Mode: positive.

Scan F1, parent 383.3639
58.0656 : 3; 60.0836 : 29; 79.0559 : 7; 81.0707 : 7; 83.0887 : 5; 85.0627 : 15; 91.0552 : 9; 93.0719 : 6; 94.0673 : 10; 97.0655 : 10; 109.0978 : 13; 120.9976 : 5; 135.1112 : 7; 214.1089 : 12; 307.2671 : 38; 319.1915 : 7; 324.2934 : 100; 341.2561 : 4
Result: Fragments with one fitting formula: 97.0655 C6H9O+, 91.0552 C7H7+, 81.0707 C6H9+. Formula: undetermined. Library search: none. It comes off at 7.7 min.

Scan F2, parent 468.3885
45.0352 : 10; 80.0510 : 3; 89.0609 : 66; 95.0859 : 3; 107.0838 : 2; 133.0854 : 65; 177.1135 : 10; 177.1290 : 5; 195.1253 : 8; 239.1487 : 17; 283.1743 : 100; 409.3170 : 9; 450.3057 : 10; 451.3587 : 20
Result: Likely formula C24H50O7 ([M+NH4]+, ion C24H54NO7+). Class: Organooxygen compounds. (p = 0.82). It comes off at 7.9 min.
Assigned peaks: m/z 239.1487 C10H23O6+; m/z 283.1743 C12H27O7+ (C12H27N lost); m/z 409.3170 C21H45O7+ (C3H9N lost)
Possible structures for C24H50O7 [M+NH4]+ (probability): Hexaethylene glycol monododecyl ether, CCCCCCCCCCCCOCCOCCOCCOCCOCCOCCO 0.38; CCCCCCCCCCC(C)OCCOCCOCCOCCOCCOCCO (in silico) 0.05; none of these 0.57

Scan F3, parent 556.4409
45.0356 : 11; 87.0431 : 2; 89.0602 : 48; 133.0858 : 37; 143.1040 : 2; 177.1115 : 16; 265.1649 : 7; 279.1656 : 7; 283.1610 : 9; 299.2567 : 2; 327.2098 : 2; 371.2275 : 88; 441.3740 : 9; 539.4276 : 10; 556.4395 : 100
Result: Tentatively Octaethylene glycol monododecyl ether, CCCCCCCCCCCCOCCOCCOCCOCCOCCOCCOCCOCCO or a related isomer (C28H58O9, [M+NH4]+). Class: Organooxygen compounds. (p = 0.54). It comes off at 7.9 min.
Assigned peaks: m/z 89.0602 C4H9O2+; m/z 133.0858 C6H13O3+; m/z 177.1115 C8H17O4+; m/z 265.1649 C12H25O6+; m/z 371.2275 C16H35O9+ (C12H27N lost); m/z 556.4395 C28H62NO9+ (precursor)
Possible structures for C28H58O9 [M+NH4]+ (probability): Octaethylene glycol monododecyl ether, CCCCCCCCCCCCOCCOCCOCCOCCOCCOCCOCCOCCO 0.54; CCCCCCCCCCC(C)OCCOCCOCCOCCOCCOCCOCCOCCO (in silico) 0.04; none of these 0.42

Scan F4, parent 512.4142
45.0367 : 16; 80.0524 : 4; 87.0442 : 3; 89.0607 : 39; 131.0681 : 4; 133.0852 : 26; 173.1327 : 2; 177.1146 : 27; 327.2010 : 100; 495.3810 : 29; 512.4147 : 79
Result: Ion formula C26H58NO8+; adduct and structure open. Class: Organooxygen compounds. A better scan would help confirm this. (p = 0.94). It comes off at 7.8 min.
Assigned peaks: m/z 89.0607 C4H9O2+; m/z 133.0852 C6H13O3+; m/z 177.1146 C11H15NO+•; m/z 327.2010 C14H31O8+ (C12H27N lost); m/z 512.4147 C26H58NO8+ (precursor)

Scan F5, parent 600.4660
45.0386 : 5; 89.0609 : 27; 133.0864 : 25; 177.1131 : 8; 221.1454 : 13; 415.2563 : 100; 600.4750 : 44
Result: Tentatively Polidocanol, CCCCCCCCCCCCOCCOCCOCCOCCOCCOCCOCCOCCOCCO or a related isomer (C30H62O10, [M+NH4]+). Class: Organooxygen compounds. (p = 0.68). It comes off at 7.8 min.
Assigned peaks: m/z 133.0864 C6H13O3+; m/z 177.1131 C8H17O4+; m/z 415.2563 C18H39O10+ (C12H27N lost); m/z 600.4750 C30H66NO10+ (precursor)
Possible structures for C30H62O10 [M+NH4]+ (probability): Polidocanol, CCCCCCCCCCCCOCCOCCOCCOCCOCCOCCOCCOCCOCCO 0.68; CCCCCCCCCCC(C)OCCOCCOCCOCCOCCOCCOCCOCCOCCO (in silico) 0.03; none of these 0.29

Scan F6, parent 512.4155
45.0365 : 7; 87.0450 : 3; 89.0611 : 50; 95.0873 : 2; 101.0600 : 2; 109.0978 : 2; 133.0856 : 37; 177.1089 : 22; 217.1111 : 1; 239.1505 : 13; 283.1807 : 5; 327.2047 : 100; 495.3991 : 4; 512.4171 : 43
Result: Ion formula C26H58NO8+; adduct and structure open. A better scan would help confirm this. It comes off at 7.9 min.

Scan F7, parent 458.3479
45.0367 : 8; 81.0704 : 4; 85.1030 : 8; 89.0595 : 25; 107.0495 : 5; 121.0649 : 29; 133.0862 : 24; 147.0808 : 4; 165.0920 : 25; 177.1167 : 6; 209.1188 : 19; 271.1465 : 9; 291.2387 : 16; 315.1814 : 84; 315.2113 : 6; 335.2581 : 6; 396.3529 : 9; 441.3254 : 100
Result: Ion formula C25H48NO6+; adduct and structure open. Class: Benzene and substituted derivatives. (p = 0.99). It comes off at 7.7 min.
Assigned peaks: m/z 81.0704 C6H9+; m/z 107.0495 C7H7O+; m/z 121.0649 C8H9O+; m/z 147.0808 C10H11O+; m/z 165.0920 C10H13O2+; m/z 209.1188 C12H17O3+; m/z 315.1814 C16H27O6+ (C9H21N lost)

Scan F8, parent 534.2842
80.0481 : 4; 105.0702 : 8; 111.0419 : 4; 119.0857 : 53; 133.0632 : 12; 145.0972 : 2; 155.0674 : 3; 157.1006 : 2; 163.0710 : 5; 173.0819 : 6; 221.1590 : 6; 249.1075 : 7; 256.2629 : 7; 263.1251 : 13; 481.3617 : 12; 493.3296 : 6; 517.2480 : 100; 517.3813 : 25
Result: Fragments with one fitting formula: 119.0857 C9H11+, 105.0702 C8H9+. Formula: undetermined. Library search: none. It comes off at 7.9 min.

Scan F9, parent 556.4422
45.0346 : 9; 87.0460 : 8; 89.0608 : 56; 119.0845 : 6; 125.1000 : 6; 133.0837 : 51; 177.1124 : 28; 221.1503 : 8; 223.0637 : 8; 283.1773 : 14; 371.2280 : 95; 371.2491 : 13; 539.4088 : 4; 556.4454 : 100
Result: [M+NH4]+ of C28H58O9; probably Octaethylene glycol monododecyl ether, CCCCCCCCCCCCOCCOCCOCCOCCOCCOCCOCCOCCO or a near isomer. Class: Organooxygen compounds. (p = 0.73). It comes off at 7.8 min.
Assigned peaks: m/z 45.0346 C2H5O+; m/z 89.0608 C4H9O2+; m/z 119.0845 C9H11+; m/z 177.1124 C8H17O4+; m/z 283.1773 C15H25NO4+•; m/z 371.2280 C16H35O9+ (C12H27N lost); m/z 556.4454 C28H62NO9+ (precursor)
Possible structures for C28H58O9 [M+NH4]+ (probability): Octaethylene glycol monododecyl ether, CCCCCCCCCCCCOCCOCCOCCOCCOCCOCCOCCOCCO 0.73; none of these 0.27

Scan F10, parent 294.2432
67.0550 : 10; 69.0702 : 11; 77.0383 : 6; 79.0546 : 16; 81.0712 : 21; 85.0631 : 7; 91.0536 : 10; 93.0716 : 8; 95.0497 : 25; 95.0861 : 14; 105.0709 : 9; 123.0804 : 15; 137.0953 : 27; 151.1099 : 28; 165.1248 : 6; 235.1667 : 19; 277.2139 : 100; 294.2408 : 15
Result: Ion formula C18H32NO2+; adduct and structure open. A better scan would help confirm this. It comes off at 7.8 min.

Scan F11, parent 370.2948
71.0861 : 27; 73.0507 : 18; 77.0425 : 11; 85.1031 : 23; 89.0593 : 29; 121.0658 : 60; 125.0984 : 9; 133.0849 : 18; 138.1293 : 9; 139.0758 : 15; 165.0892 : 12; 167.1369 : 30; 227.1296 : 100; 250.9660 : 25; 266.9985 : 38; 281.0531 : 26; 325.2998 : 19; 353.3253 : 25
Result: Ion formula C21H40NO4+; adduct and structure open. It comes off at 7.8 min.

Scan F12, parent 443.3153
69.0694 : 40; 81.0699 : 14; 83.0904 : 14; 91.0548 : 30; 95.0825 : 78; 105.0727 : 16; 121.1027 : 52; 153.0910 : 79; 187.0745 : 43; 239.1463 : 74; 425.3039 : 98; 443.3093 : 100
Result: Ion formula probably C28H43O4+. (p = 0.61). It comes off at 7.9 min.
Assigned peaks: m/z 69.0694 C5H9+; m/z 81.0699 C6H9+; m/z 91.0548 C7H7+; m/z 153.0910 C9H13O2+; m/z 187.0745 C12H11O2+; m/z 425.3039 C28H41O3+ (H2O lost)
Possible structures for C28H42O4 [M+H]+ (probability): CC(C)C(C)C=CC(C)C1CCC2C3=CC(=O)C45CC(O)CCC4(C)C3(CCC21C)OO5 0.14; Eringiacetal B, CC(C)C(C)C=CC(C)C1CCC2(O)OC1(C)CCC1=C2C(=O)C=C2CC(O)CCC21C 0.03; none of these 0.83

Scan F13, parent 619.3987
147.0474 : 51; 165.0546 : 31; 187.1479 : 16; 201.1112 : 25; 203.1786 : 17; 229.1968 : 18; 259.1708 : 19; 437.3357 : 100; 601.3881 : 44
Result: Likely formula C39H54O6 ([M+H]+, ion C39H55O6+). (p = 0.73). It comes off at 7.9 min.
Assigned peaks: m/z 165.0546 C9H9O3+; m/z 187.1479 C14H19+; m/z 201.1112 C10H17O4+; m/z 203.1786 C15H23+; m/z 229.1968 C17H25+; m/z 259.1708 C17H23O2+; m/z 601.3881 C39H53O5+ (H2O lost)
Possible structures for C39H54O6 [M+H]+ (probability): C=C(C)C1CCC2(COC(=O)C=Cc3ccc(O)cc3)CCC3(C(=O)O)C(CCC4C5(C)CCC(O)C(C)(C)C5CCC43C)C12 0.42; CC1CC(C(=O)O)C2CCC3(C)C(=CCC4C5(C)CC(O)C(OC(=O)C=Cc6ccc(O)cc6)C(C)(C)C5CCC43C)C2C1C 0.13; none of these 0.45

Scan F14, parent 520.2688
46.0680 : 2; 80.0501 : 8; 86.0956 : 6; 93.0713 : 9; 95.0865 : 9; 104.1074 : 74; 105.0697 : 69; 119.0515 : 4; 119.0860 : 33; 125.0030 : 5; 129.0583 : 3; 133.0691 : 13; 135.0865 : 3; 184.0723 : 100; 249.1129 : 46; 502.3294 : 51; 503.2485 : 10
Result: Fragments with one fitting formula: 119.0860 C9H11+, 105.0697 C8H9+, 104.1074 C5H14NO+, 95.0865 C7H11+, 86.0956 C5H12N+, 80.0501 C5H6N+. Formula: undetermined. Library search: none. It comes off at 7.7 min.

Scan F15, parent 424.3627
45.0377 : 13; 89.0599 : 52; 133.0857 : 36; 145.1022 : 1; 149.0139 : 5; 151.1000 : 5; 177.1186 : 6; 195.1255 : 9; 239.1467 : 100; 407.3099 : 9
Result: Ion formula C22H50NO6+; adduct and structure open. A better scan would help confirm this. It comes off at 7.9 min.

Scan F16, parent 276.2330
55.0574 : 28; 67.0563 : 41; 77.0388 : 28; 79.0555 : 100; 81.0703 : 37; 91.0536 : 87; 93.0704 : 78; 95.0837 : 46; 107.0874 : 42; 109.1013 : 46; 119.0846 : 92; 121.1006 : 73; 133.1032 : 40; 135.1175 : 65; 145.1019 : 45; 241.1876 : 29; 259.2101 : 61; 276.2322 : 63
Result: Ion formula C18H30NO+; adduct and structure open. (p = 0.97). It comes off at 7.8 min.
Assigned peaks: m/z 77.0388 C6H5+ (C12H25NO lost); m/z 81.0703 C6H9+ (C12H21NO lost); m/z 91.0536 C7H7+ (C11H23NO lost); m/z 93.0704 C7H9+ (C11H21NO lost); m/z 109.1013 C8H13+ (C10H17NO lost); m/z 119.0846 C9H11+ (C9H19NO lost); m/z 121.1006 C9H13+ (C9H17NO lost); m/z 135.1175 C10H15+ (C8H15NO lost); m/z 145.1019 C11H13+ (C7H17NO lost); m/z 276.2322 C18H30NO+ (precursor)

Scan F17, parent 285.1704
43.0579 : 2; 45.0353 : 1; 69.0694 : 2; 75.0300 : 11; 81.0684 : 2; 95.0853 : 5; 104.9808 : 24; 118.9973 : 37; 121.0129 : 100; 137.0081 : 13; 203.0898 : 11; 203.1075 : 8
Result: Candidate ion formulas, none certain: C15H25O5+, score 0.67. If right, neutral C15H24O5, [M+H]+. If C15H25O5+: main product ions: 203.1075 C13H15O2+, 121.0129 C3H5O5+, 118.9973 C3H3O5+, 104.9808 C2HO5+, 95.0853 C7H11+. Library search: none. It comes off at 7.8 min.

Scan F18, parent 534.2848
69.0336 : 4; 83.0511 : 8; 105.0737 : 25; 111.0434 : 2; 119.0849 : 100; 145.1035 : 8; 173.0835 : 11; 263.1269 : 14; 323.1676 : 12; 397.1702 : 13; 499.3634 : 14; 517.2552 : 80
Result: Ion formula probably C32H40NO6+. This ion alone may not settle the call. (p = 0.65). It comes off at 7.9 min.
Assigned peaks: m/z 119.0849 C9H11+; m/z 173.0835 C11H11NO+•; m/z 263.1269 C15H19O4+; m/z 323.1676 C24H21N+•; m/z 517.2552 C32H37O6+ (NH3 lost)

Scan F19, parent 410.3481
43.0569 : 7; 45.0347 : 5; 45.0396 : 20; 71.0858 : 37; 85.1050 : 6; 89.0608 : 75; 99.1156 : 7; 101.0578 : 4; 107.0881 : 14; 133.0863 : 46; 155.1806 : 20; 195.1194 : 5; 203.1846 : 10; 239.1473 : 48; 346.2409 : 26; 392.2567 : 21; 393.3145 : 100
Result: Ion formula C21H48NO6+; adduct and structure open. A better scan would help confirm this. It comes off at 7.7 min.

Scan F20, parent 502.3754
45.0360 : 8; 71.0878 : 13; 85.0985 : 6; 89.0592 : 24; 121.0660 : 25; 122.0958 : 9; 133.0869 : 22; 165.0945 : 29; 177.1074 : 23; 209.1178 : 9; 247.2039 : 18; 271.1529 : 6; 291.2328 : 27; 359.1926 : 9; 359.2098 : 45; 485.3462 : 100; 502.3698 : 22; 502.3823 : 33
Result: Ion formula probably C27H52NO7+. A better scan would help confirm this. It comes off at 7.7 min.

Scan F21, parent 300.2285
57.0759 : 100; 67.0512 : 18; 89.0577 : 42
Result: Ion formula probably C18H31NNaO+. This ion alone may not settle the call. It comes off at 7.9 min.

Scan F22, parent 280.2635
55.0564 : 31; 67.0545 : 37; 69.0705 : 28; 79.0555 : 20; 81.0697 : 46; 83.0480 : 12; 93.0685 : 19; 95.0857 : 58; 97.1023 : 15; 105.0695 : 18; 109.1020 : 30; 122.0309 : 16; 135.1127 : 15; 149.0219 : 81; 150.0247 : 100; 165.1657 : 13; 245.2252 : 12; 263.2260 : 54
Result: Ion formula C18H34NO+; adduct and structure open. It comes off at 7.9 min.

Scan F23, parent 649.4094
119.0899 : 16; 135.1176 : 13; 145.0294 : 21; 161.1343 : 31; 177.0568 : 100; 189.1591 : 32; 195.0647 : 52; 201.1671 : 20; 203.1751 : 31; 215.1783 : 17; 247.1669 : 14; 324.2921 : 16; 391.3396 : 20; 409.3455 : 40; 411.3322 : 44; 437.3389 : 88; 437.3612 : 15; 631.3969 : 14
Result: Ion formula C40H57O7+; adduct and structure open. A better scan would help confirm this. It comes off at 7.9 min.

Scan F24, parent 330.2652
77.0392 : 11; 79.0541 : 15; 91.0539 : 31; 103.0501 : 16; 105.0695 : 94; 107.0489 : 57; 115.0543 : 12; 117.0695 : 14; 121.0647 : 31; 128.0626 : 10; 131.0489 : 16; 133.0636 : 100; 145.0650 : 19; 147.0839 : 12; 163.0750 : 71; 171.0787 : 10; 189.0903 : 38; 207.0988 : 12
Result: Ion formula probably C18H36NO4+. (p = 0.77). It comes off at 7.9 min.
Assigned peaks: m/z 77.0392 C6H5+; m/z 79.0541 C6H7+; m/z 91.0539 C7H7+; m/z 105.0695 C8H9+; m/z 107.0489 C7H7O+; m/z 115.0543 C9H7+; m/z 117.0695 C9H9+; m/z 121.0647 C8H9O+; m/z 131.0489 C9H7O+ (C9H29NO3 lost); m/z 145.0650 C10H9O+ (C8H27NO3 lost); m/z 163.0750 C10H11O2+ (C8H25NO2 lost)

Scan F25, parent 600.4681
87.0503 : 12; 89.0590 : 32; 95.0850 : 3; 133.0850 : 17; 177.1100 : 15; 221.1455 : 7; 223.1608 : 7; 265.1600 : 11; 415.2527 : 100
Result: [M+NH4]+ of C30H62O10; probably Polidocanol, CCCCCCCCCCCCOCCOCCOCCOCCOCCOCCOCCOCCOCCO or a near isomer. Class: Organooxygen compounds. (p = 0.81). It comes off at 7.8 min.
Assigned peaks: m/z 89.0590 C4H9O2+; m/z 133.0850 C6H13O3+; m/z 265.1600 C19H21O+; m/z 415.2527 C18H39O10+ (C12H27N lost)
Possible structures for C30H62O10 [M+NH4]+ (probability): Polidocanol, CCCCCCCCCCCCOCCOCCOCCOCCOCCOCCOCCOCCOCCO 0.81; none of these 0.19

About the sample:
Source given for the study: unidentified soil organisms
Mass spectrometer: TripleTOF 5600
Method: positive mode, TripleTOF 5600
Material: soil
Project: Nitrogen deposition soil samples
